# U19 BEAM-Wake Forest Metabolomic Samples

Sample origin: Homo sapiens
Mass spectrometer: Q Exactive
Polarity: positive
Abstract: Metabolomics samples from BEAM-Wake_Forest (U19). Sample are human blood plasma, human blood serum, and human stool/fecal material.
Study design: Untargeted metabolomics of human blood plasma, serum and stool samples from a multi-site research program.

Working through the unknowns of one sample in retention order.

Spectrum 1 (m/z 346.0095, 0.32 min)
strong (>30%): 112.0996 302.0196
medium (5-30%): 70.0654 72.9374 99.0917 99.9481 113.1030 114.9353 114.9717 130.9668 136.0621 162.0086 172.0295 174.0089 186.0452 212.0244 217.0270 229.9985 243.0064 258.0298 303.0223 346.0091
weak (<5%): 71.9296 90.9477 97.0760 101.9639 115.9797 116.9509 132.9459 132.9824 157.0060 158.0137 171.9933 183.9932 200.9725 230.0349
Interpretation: Precursor loses CO2 to 302.0196. Fragments with one fitting formula: 136.0621 C5H6N5+, 99.0917 C5H11N2+, 70.0654 C4H8N+. Possible markers: 70.0654 (proline immonium). Formula: undetermined. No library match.

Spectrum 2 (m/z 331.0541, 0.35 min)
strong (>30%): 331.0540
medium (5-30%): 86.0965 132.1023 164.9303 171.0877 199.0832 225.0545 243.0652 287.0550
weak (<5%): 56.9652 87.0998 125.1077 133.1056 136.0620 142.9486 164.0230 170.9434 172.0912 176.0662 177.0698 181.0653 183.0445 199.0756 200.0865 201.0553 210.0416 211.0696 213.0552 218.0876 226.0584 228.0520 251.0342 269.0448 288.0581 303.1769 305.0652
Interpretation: Ion formula probably C10H16KN2O8+. Another ion of the same compound would help confirm this.

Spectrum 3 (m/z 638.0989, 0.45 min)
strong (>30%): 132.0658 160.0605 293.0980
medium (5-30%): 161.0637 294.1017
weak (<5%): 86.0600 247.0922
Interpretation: Fragments with one fitting formula: 160.0605 C6H10NO4+, 132.0658 C5H10NO3+. Formula: undetermined. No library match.

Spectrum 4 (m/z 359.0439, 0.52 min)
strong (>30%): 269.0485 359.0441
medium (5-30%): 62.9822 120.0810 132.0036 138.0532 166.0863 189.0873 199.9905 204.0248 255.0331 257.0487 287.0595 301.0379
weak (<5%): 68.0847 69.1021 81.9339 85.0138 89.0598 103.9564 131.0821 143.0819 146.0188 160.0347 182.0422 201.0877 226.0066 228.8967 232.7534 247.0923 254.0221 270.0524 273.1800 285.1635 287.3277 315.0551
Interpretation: Fragments with one fitting formula: 143.0819 C6H11N2O2+, 131.0821 C5H11N2O2+, 120.0810 C8H10N+, 89.0598 C4H9O2+. Possible markers: 120.0810 (phenylalanine immonium). Formula: undetermined. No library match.

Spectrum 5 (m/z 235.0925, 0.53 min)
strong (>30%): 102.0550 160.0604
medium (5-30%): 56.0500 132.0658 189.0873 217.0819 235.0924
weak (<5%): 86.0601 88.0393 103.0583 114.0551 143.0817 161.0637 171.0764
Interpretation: Precursor loses H2O to 217.0819, CH2O2 to 189.0873, C2H5NO2 to 160.0604. Likely Ethylenediaminetriacetic acid, O=C(O)CNCCN(CC(=O)O)CC(=O)O (C8H14N2O6, [M+H]+). Likely class: Carboxylic acids and derivatives.
Structure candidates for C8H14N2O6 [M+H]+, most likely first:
Ethylenediaminetriacetic acid, O=C(O)CNCCN(CC(=O)O)CC(=O)O 71%
not listed 29%

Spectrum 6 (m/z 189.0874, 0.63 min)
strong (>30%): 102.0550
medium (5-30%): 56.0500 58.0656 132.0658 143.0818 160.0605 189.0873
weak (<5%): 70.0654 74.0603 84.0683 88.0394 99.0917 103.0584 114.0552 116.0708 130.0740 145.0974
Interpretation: Precursor loses CH2O2 to 143.0818. Tentatively 2-[3-(carboxymethyl)imidazolidin-1-yl]acetic acid, O=C(O)CN1CCN(CC(=O)O)C1 (C7H12N2O4, [M+H]+). Likely class: Carboxylic acids and derivatives.
Structure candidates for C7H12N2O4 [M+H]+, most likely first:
2-[3-(carboxymethyl)imidazolidin-1-yl]acetic acid, O=C(O)CN1CCN(CC(=O)O)C1 63%
not listed 37%

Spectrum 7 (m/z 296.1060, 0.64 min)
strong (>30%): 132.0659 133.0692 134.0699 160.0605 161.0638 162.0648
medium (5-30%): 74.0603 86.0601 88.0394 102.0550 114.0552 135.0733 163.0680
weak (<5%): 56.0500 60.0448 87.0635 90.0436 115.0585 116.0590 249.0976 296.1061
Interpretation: Fragments with one fitting formula: 132.0659 C5H10NO3+, 114.0552 C5H8NO2+, 88.0394 C3H6NO2+, 86.0601 C4H8NO+, 74.0603 C3H8NO+. Formula: undetermined. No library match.

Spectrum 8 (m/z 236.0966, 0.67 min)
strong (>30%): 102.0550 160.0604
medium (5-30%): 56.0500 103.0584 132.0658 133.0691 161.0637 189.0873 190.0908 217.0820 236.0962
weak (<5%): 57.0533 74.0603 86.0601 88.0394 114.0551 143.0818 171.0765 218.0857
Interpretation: Tentatively Ethylenediaminetriacetic acid, O=C(O)CNCCN(CC(=O)O)CC(=O)O (C8H14N2O6, [M+H]+). Likely class: Carboxylic acids and derivatives. The selected precursor is its M+1 isotope peak.

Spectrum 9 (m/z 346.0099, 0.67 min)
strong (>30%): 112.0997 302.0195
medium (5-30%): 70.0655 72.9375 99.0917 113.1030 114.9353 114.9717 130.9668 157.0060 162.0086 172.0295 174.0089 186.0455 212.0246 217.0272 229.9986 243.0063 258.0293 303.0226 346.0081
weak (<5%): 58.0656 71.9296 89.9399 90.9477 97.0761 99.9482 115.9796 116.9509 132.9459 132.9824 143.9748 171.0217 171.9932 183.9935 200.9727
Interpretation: Precursor loses CO2 to 302.0195. Fragments with one fitting formula: 99.0917 C5H11N2+, 70.0655 C4H8N+. Possible markers: 70.0655 (proline immonium). Formula: undetermined. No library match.

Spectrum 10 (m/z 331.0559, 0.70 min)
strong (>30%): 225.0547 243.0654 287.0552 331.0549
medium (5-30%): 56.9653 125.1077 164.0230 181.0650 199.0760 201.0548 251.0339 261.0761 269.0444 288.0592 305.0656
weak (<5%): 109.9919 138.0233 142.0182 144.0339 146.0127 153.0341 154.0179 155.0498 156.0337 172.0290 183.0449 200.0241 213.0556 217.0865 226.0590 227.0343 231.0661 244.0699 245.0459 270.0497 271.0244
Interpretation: Ranked ion formulas (unconfirmed): C15H11N2O7+ (score 0.54, explains 58%). If right, neutral C15H10N2O7, [M+H]+. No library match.

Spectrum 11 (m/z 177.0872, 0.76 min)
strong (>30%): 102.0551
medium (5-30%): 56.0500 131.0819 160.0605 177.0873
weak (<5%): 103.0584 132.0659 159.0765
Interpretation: Precursor loses C2H5NO2 to 102.0551. Likely Ethylenediaminediacetic acid, O=C(O)CNCCNCC(=O)O (C6H12N2O4, [M+H]+). Likely class: Carboxylic acids and derivatives.
Structure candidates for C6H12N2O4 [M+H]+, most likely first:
Ethylenediaminediacetic acid, O=C(O)CNCCNCC(=O)O 72%
2-[2-aminoethyl(carboxymethyl)amino]acetic acid, NCCN(CC(=O)O)CC(=O)O 11%
not listed 17%

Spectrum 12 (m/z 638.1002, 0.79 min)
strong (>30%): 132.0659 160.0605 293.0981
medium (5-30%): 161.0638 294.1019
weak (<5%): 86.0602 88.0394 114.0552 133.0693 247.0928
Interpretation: Fragments with one fitting formula: 160.0605 C6H10NO4+, 132.0659 C5H10NO3+. Formula: undetermined. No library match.

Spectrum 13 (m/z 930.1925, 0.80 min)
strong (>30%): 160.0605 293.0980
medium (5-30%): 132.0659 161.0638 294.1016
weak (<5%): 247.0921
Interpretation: Fragments with one fitting formula: 160.0605 C6H10NO4+, 132.0659 C5H10NO3+. Formula: undetermined. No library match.

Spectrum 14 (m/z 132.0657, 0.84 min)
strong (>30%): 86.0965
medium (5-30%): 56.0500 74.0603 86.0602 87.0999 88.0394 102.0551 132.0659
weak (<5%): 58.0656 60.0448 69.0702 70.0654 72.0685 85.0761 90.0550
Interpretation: Precursor loses CH2O to 102.0551. Ion formula probably C5H10NO3+. May be an in-source fragment. Some main peaks are unassigned, so the spectrum may be mixed.

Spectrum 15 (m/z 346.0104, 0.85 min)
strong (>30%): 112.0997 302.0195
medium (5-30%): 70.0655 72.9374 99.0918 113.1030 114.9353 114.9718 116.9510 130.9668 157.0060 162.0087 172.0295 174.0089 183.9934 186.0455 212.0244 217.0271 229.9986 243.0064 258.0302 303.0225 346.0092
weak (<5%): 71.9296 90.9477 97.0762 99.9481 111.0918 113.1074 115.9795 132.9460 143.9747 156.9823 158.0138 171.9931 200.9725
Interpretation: Fragments with one fitting formula: 99.0918 C5H11N2+, 70.0655 C4H8N+. Possible markers: 70.0655 (proline immonium). Formula: undetermined. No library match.

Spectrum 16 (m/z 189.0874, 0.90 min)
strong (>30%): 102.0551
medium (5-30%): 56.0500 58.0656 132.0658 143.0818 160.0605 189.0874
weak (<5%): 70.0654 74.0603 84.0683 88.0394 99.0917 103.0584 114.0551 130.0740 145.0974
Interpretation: Precursor loses CH2O2 to 143.0818. Tentatively 2-[3-(carboxymethyl)imidazolidin-1-yl]acetic acid, O=C(O)CN1CCN(CC(=O)O)C1 (C7H12N2O4, [M+H]+). Likely class: Carboxylic acids and derivatives.
Structure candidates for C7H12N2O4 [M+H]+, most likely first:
2-[3-(carboxymethyl)imidazolidin-1-yl]acetic acid, O=C(O)CN1CCN(CC(=O)O)C1 63%
not listed 37%
